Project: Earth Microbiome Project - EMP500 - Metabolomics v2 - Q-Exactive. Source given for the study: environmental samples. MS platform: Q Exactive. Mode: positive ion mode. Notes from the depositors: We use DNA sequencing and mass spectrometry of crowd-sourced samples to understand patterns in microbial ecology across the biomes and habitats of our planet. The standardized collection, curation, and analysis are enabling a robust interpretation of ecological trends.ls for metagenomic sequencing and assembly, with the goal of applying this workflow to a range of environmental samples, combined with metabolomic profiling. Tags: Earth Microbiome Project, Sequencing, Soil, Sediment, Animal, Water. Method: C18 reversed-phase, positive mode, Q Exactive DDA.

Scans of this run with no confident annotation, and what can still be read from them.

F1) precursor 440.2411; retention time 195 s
(60.0812 4.4) (C3H10N+), (70.0655 5.3) (C4H8N+), (86.0965 19.5) (C5H12N+), (104.1070 94.1) (C5H14NO+), (125.0001 5.8) (C2H6O4P+),
(184.0733 100.0) (C5H15NO4P+), (422.2292 10.1) (C19H37NO7P+ (H2O lost)), (440.2393 21.7) (precursor)
Result: A weak lead: PC 11:0, C19H38NO8P, [M+H]+.

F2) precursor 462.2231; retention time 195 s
(70.0655 10.5) (C4H8N+), (72.0810 11.3) (C4H10N+), (86.0965 26.6) (C5H12N+), (104.1070 100.0) (C5H14NO+), (116.0705 6.3) (C5H10NO2+),
(120.0811 13.6) (C8H10N+), (121.0842 5.2), (146.9813 18.2) (C2H5NaO4P+), (171.1486 6.3), (196.1100 4.4),
(279.1574 12.2) (C14H24NaO4+), (364.1515 4.9) (C15H27NO7P+ (C4H11NaO lost)), (403.1490 55.7) (C16H29NaO8P+ (C3H9N lost)), (462.2165 8.5)
Result: Probably PC 11:0, C19H38NO8P, as [M+Na]+.

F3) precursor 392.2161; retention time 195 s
(70.0655 12.0) (C4H8N+), (72.0810 9.9) (C4H10N+), (77.0633 5.8), (84.0807 7.6) (C5H10N+), (86.0964 10.1) (C5H12N+),
(98.0966 7.5) (C6H12N+), (116.0709 6.0) (C5H10NO2+), (129.1026 6.4) (C6H13N2O+), (156.1897 6.8), (182.0778 7.4),
(245.1650 8.3) (C15H21N2O+), (249.1580 7.9) (C12H22N2NaO2+), (295.1626 39.5) (C13H24N2NaO4+ (C5H7NO lost)), (392.2145 100.0) (precursor)
Result: Ion formula probably C18H31N3NaO5+.

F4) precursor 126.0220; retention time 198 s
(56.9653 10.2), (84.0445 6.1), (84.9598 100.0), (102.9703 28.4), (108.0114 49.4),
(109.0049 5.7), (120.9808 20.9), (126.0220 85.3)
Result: Composition C2H8NO3S+; not identified further. Much of the strong signal is not assigned to this ion.

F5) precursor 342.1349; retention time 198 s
(70.0654 8.6) (C4H8N+), (86.0967 24.0) (C5H12N+), (95.0856 13.6) (C7H11+), (107.0856 10.2) (C8H11+), (109.1016 9.4) (C8H13+),
(112.1122 39.1) (C7H14N+), (121.1012 7.6) (C9H13+), (148.0038 100.0), (149.1324 26.2), (167.1432 9.6),
(216.1350 19.5), (225.1961 20.4), (324.1223 19.8) (C19H18NO4+ (H2O lost)), (342.1355 95.4) (precursor)
Result: Ion formula probably C19H20NO5+. This scan alone may not settle the call.
Possible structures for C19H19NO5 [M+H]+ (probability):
O=C1CC(c2ccc(O)cc2)Oc2cc(O)c(C3CCCN3)c(O)c21 0.16
O=C1c2c(cc(O)c(C3CCCN3)c2O)OCC1c1ccc(O)cc1 (in silico) 0.03
none of these 0.81

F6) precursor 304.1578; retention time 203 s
(81.0701 62.2) (C6H9+), (83.0493 43.9) (C5H7O+), (83.0857 20.8) (C6H11+), (93.0700 23.6) (C7H9+), (95.0856 100.0) (C7H11+),
(97.0648 24.1) (C6H9O+), (109.0648 39.5) (C7H9O+), (109.1012 31.3) (C8H13+), (121.1012 26.2) (C9H13+), (123.0804 21.7) (C8H11O+),
(151.1482 35.8) (C11H19+), (161.1324 41.8) (C12H17+), (179.1430 90.9) (C12H19O+), (304.1577 53.1) (precursor)
Result: C14H26NO4S+; most likely C14H25NO4S as [M+H]+. No structure assigned.

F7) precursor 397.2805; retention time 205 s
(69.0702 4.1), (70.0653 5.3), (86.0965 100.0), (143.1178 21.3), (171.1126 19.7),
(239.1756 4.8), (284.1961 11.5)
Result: Ranked ion formulas (unconfirmed): C20H37N4O4+ 0.70. Top candidate: [M+H]+ of C20H36N4O4. Assuming C20H37N4O4+: fragment formulas: 284.1961 C14H26N3O3+, 239.1756 C13H23N2O2+, 171.1126 C8H15N2O2+, 143.1178 C7H15N2O+, 86.0965 C5H12N+, 70.0653 C4H8N+, 69.0702 C5H9+. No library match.

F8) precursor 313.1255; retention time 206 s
(96.0808 5.7), (98.9843 6.3), (102.0550 5.2), (103.0581 2.8), (127.0367 4.3) (C4H8NaO3+),
(186.1487 3.6), (187.1525 4.6), (201.1465 3.1), (209.0788 13.2) (C9H14NaO4+), (213.0733 9.3) (C8H14NaO5+),
(215.1662 3.8), (216.1702 8.4), (227.0891 31.3) (C9H16NaO5+ (C4H6O2 lost)), (313.1259 100.0) (precursor)
Result: C13H22NaO7+; most likely C13H22O7 as [M+Na]+. No structure assigned. This scan alone may not settle the call.
Possible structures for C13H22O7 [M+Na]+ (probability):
COC(=O)CC(C)OC(=O)CC(C)OC(=O)CC(C)O 0.12
none of these 0.88

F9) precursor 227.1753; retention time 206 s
(69.0702 4.6) (C5H9+), (86.0965 100.0) (C5H12N+), (114.0913 11.7) (C6H12NO+), (154.1590 35.4) (C10H20N+ (C2H3NO2 lost)), (182.1540 14.0) (C11H20NO+ (CH3NO lost)),
(199.1804 24.8) (C11H23N2O+ (CO lost)), (227.1754 39.6) (precursor)
Result: [M+H]+ of C12H22N2O2; a weak lead is Cyclo(L-leucyl-leucyl), CC(C)CC1NC(=O)C(CC(C)C)NC1=O or something close to it. Class: Carboxylic acids and derivatives.
Possible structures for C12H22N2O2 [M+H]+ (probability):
Cyclo(L-leucyl-leucyl), CC(C)CC1NC(=O)C(CC(C)C)NC1=O 0.51
Cyclo-(Leu-Ile), CCC(C)C1N=C(O)C(CC(C)C)N=C1O 0.04
none of these 0.45

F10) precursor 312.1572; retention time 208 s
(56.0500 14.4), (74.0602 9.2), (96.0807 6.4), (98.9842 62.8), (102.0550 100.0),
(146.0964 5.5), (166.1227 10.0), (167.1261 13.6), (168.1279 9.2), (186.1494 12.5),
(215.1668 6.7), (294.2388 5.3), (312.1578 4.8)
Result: Small ions: 166.1227 C10H16NO+, 146.0964 C10H12N+, 102.0550 C4H8NO2+, 96.0807 C6H10N+, 74.0602 C3H8NO+, 56.0500 C3H6N+. No confident formula. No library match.

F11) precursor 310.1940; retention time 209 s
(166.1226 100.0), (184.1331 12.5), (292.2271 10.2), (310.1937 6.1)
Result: Ion formula probably C14H29O7+. The selected precursor is its M+1 isotope peak.

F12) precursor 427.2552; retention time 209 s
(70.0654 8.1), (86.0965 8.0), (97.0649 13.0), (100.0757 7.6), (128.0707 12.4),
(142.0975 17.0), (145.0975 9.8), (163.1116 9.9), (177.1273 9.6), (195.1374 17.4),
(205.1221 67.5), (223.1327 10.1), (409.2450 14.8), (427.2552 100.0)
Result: Losses from the precursor: H2O to 409.2450. Ranked ion formulas (unconfirmed): C20H35N4O6+ 0.66. Top candidate: [M+H]+ of C20H34N4O6. Assuming C20H35N4O6+: main product ions: 409.2450 C20H33N4O5+, 223.1327 C13H19O3+, 205.1221 C13H17O2+, 195.1374 C12H19O2+, 177.1273 C12H17O+, 163.1116 C11H15O+, 145.0975 C6H13N2O2+, 142.0975 C6H12N3O+, 128.0707 C6H10NO2+, 100.0757 C5H10NO+, 97.0649 C6H9O+, 86.0965 C5H12N+, 70.0654 C4H8N+. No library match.

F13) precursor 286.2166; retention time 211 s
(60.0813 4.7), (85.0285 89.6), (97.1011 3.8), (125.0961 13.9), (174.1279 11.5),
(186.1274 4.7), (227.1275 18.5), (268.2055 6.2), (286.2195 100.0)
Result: Small ions: 174.1279 C12H16N+, 125.0961 C8H13O+, 85.0285 C4H5O2+, 60.0813 C3H10N+. No confident formula. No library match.

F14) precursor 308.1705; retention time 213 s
(67.0546 27.1) (C5H7+), (84.0807 38.4), (86.0967 30.8), (159.0652 43.8) (C7H11O4+), (202.8592 26.3),
(290.2470 100.0)
Result: Ion formula probably C13H26NO7+. This ion alone may not settle the call.

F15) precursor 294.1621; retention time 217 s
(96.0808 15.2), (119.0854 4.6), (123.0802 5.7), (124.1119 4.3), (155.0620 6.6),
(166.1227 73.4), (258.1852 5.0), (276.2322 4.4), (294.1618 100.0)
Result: Small ions: 166.1227 C10H16NO+, 124.1119 C8H14N+, 123.0802 C8H11O+, 119.0854 C9H11+, 96.0808 C6H10N+. Ranked ion formulas (unconfirmed): C17H25ClNO+ 0.28. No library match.

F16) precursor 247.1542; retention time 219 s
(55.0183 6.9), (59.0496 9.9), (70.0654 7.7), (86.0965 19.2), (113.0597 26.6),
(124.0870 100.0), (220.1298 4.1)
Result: Small ions: 124.0870 C6H10N3+, 113.0597 C6H9O2+, 86.0965 C5H12N+, 70.0654 C4H8N+, 59.0496 C3H7O+, 55.0183 C3H3O+. No confident formula. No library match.

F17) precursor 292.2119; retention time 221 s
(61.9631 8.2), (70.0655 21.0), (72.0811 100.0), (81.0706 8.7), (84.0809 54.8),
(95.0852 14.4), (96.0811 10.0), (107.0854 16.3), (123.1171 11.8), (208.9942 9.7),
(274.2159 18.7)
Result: Ranked ion formulas (unconfirmed): C14H30NO5+ 0.90. Assuming C14H30NO5+: assigned ions: 123.1171 C9H15+, 107.0854 C8H11+, 95.0852 C7H11+, 81.0706 C6H9+. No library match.

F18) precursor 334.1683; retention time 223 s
(57.0340 16.0) (C3H5O+), (67.0546 5.2) (C5H7+), (69.0702 11.0) (C5H9+), (81.0700 5.5) (C6H9+), (85.0649 100.0) (C5H9O+),
(95.0854 6.1) (C7H11+), (107.0856 18.1) (C8H11+), (109.1012 22.8) (C8H13+), (121.1012 8.4) (C9H13+), (135.1168 6.0) (C10H15+),
(163.1482 45.0) (C12H19+), (181.1587 8.9) (C12H21O+), (209.1536 10.0) (C13H21O2+), (227.1639 14.0) (C13H23O3+)
Result: Ion formula probably C15H28NO5S+.

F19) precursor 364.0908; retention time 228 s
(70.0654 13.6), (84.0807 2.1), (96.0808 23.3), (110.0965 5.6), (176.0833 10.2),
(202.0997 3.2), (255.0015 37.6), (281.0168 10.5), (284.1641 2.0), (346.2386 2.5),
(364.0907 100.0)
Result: Small ions: 110.0965 C7H12N+, 96.0808 C6H10N+, 84.0807 C5H10N+, 70.0654 C4H8N+. Ranked ion formulas (unconfirmed): C18H23BrNO2+ 0.37; C12H19N3O8P+ 0.17; C13H19ClN3O7+ 0.13. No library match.

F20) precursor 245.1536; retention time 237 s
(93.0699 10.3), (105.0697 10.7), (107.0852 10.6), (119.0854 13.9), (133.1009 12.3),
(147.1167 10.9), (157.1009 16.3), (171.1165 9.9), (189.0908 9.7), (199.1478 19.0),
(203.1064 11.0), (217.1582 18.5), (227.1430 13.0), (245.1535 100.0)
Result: Losses from the precursor: H2O to 227.1430, CO to 217.1582, C3H6 to 203.1064, CH2O2 to 199.1478. Small ions: 171.1165 C13H15+, 157.1009 C12H13+, 147.1167 C11H15+, 133.1009 C10H13+, 119.0854 C9H11+, 107.0852 C8H11+, 105.0697 C8H9+, 93.0699 C7H9+. No confident formula. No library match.

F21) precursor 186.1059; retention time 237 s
(60.0812 14.8) (C3H10N+), (74.0966 5.7) (C4H12N+), (95.0159 3.0), (126.0553 2.5), (127.0323 58.9) (C5H7N2S+ (C3H9N lost)),
(138.0548 6.1), (144.0651 5.7), (163.1150 4.9), (186.1060 100.0) (precursor)
Result: Ion formula probably C8H16N3S+. May be an in-source fragment.

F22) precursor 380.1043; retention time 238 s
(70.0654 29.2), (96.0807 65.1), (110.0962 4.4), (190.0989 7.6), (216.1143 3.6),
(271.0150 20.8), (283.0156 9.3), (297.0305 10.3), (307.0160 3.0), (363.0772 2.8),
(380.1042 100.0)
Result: Small ions: 110.0962 C7H12N+, 96.0807 C6H10N+, 70.0654 C4H8N+. Ranked ion formulas (unconfirmed): C21H19NO4P+ 0.13. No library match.

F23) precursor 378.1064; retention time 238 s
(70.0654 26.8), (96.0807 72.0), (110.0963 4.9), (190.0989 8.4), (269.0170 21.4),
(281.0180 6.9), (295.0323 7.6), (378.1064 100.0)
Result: Small ions: 110.0963 C7H12N+, 96.0807 C6H10N+, 70.0654 C4H8N+. Ranked ion formulas (unconfirmed): C13H21N3O8P+ 0.39; C19H25BrNO2+ 0.33. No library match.

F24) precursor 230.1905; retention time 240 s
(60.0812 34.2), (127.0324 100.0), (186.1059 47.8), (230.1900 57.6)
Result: Composition C16H24N+; not identified further. This scan alone may not settle the call. Much of the strong signal is not assigned to this ion.

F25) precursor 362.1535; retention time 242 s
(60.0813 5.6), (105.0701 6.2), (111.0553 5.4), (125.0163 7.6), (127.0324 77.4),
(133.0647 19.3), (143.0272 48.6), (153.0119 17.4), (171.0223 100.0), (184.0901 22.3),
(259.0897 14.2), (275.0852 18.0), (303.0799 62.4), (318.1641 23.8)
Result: Losses from the precursor: CO2 to 318.1641, C3H9N to 303.0799. Ranked ion formulas (unconfirmed): C18H24N3O3S+ 0.73. Top candidate: [M+H]+ of C18H23N3O3S. Assuming C18H24N3O3S+: fragment formulas: 318.1641 C17H24N3OS+, 303.0799 C15H15N2O3S+, 275.0852 C14H15N2O2S+, 259.0897 C14H15N2OS+, 184.0901 C8H14N3S+, 153.0119 C6H5N2OS+, 143.0272 C5H7N2OS+, 133.0647 C9H9O+, 127.0324 C5H7N2S+, 125.0163 C5H5N2S+, 111.0553 C5H7N2O+, 105.0701 C8H9+, 60.0813 C3H10N+. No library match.

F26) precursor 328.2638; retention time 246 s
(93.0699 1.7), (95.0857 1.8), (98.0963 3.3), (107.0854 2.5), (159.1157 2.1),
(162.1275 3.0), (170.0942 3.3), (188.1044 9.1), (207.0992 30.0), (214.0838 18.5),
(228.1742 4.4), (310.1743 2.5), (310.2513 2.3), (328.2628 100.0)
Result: Small ions: 162.1275 C11H16N+, 107.0854 C8H11+, 98.0963 C6H12N+, 95.0857 C7H11+, 93.0699 C7H9+. No confident formula. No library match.

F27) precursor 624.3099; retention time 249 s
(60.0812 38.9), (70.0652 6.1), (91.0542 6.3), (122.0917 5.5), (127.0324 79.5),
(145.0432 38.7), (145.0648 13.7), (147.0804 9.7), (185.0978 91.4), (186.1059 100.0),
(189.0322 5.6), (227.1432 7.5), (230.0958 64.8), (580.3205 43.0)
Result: Losses from the precursor: CO2 to 580.3205. Small ions: 91.0542 C7H7+, 70.0652 C4H8N+, 60.0812 C3H10N+. Ranked ion formulas (unconfirmed): C34H46N3O6S+ 0.11. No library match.

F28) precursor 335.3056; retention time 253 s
(70.0653 5.3) (C4H8N+), (84.0809 3.7) (C5H10N+), (96.0807 65.9) (C6H10N+), (97.0839 30.0), (114.0913 4.7) (C6H12NO+),
(143.1177 14.6) (C7H15N2O+), (211.1807 5.7) (C12H23N2O+), (251.1611 5.4), (252.0866 4.0), (317.1463 3.8),
(335.3059 100.0) (precursor)
Result: Ion formula probably C21H39N2O+. This ion alone may not settle the call.

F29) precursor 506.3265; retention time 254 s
(63.0902 3.2), (74.9503 3.1), (100.8644 3.4), (104.1068 3.3) (C5H14NO+), (107.0856 4.0) (C8H11+),
(134.0959 6.3) (C9H12N+), (136.1121 15.0) (C9H14N+), (162.1268 4.2) (C11H16N+), (219.9029 3.7), (246.1848 34.8) (C16H24NO+),
(295.0959 3.7) (C18H15O4+), (506.3253 100.0) (precursor)
Result: C32H44NO4+; most likely C32H43NO4 as [M+H]+. No structure assigned.
